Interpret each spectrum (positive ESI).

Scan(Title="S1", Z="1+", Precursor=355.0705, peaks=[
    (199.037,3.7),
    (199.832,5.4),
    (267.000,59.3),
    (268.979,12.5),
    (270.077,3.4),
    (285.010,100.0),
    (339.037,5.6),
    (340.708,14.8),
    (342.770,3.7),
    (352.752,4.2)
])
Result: Likely siloxane background ion. It comes off at 0.2 min.

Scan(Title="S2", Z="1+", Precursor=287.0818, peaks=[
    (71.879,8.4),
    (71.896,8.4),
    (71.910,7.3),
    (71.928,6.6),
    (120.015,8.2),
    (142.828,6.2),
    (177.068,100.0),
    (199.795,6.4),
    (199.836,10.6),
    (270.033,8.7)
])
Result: Best ion formula, uncertain: C9H21O6P2+. This scan alone may not settle the call. It comes off at 1.1 min.
Peak formulas, by exact mass: 177.068 C7H14O3P+ loss of C2H7O3P
Ranked candidates for C9H20O6P2 [M+H]+: CCC1(COP(C)(=O)OC)COP(C)(=O)OC1 36%; not listed 64%

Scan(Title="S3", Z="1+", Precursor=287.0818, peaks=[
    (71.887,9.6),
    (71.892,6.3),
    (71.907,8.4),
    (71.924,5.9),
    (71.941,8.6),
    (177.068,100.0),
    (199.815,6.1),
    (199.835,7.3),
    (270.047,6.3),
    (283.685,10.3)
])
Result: Best ion formula, uncertain: C9H21O6P2+. This scan alone may not settle the call. It comes off at 1.9 min.
Peak formulas, by exact mass: 177.068 C7H14O3P+ loss of C2H7O3P
Ranked candidates for C9H20O6P2 [M+H]+: CCC1(COP(C)(=O)OC)COP(C)(=O)OC1 24%; not listed 76%

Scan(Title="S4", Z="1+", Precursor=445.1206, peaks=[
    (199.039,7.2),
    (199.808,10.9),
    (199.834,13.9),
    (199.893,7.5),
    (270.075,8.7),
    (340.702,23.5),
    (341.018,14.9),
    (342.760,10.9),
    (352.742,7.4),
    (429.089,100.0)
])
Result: Likely siloxane background ion. This scan alone may not settle the call. It comes off at 1.9 min.

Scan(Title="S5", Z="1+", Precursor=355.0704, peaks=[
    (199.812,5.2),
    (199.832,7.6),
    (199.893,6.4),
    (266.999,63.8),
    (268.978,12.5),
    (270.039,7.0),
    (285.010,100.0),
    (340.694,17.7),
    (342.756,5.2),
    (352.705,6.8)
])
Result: Likely siloxane background ion. It comes off at 1.9 min.

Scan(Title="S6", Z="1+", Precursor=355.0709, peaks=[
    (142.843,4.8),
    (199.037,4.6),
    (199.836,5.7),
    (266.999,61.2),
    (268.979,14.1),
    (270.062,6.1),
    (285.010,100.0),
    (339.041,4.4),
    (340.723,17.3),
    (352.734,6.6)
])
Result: Likely siloxane background ion. It comes off at 2.7 min.

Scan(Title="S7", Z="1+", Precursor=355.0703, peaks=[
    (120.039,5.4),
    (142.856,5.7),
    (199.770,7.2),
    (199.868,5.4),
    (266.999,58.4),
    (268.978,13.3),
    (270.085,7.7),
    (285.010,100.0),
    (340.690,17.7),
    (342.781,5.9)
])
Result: Likely siloxane background ion. It comes off at 3.5 min.

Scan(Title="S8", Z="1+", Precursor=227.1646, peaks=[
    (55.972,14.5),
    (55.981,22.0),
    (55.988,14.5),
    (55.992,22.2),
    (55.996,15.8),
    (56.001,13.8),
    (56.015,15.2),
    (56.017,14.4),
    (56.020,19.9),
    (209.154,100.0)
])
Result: Mass differences fit H2O to 209.154. Candidate ion formulas, none certain: C13H23O3+, score 0.30. It comes off at 4.1 min.

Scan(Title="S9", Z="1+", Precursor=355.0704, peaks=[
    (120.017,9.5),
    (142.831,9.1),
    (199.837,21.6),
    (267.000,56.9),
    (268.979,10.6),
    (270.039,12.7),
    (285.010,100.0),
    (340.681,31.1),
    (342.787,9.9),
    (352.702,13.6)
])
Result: Likely inorganic or metal-containing ion. It comes off at 4.3 min.

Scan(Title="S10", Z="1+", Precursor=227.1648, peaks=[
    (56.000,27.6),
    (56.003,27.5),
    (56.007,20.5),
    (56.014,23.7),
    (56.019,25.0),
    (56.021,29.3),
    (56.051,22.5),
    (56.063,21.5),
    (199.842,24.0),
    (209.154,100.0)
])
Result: Mass differences fit H2O to 209.154. It comes off at 5.0 min.

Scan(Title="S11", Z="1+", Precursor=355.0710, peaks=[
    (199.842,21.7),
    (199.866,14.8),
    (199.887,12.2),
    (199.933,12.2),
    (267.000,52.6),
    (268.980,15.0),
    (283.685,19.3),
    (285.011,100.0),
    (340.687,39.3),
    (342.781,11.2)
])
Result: Likely inorganic or metal-containing ion. It comes off at 5.1 min.

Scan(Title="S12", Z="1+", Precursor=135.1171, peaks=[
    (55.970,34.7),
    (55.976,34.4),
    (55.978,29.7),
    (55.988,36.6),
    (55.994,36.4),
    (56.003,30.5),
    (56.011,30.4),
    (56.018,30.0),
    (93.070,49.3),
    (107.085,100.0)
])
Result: Mass differences fit C2H4 to 107.085, C3H6 to 93.070. It comes off at 5.6 min.

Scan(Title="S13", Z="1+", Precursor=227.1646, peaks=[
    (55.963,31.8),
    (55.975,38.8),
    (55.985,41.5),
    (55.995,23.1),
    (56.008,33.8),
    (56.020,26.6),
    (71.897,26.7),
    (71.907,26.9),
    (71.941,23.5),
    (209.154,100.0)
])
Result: Mass differences fit H2O to 209.154. It comes off at 5.7 min.

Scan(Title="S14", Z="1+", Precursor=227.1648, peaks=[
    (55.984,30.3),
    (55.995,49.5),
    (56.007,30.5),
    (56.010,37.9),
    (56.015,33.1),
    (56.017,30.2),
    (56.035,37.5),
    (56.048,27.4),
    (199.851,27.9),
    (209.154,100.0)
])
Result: Mass differences fit H2O to 209.154. It comes off at 6.5 min.

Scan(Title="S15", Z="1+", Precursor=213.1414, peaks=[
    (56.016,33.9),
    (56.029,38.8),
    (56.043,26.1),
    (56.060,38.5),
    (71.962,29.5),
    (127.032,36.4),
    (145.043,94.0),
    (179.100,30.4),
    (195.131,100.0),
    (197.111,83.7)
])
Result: Mass differences fit H2O to 195.131. It comes off at 6.7 min.

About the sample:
Mass spectrometer: LTQ Orbitrap
Study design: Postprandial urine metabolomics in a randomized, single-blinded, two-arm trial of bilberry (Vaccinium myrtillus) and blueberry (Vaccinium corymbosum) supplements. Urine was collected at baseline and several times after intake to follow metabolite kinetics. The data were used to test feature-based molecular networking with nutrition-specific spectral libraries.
Sample metadata: run type: blank; method: positive ionization, DDA, LTQ Orbitrap
Project: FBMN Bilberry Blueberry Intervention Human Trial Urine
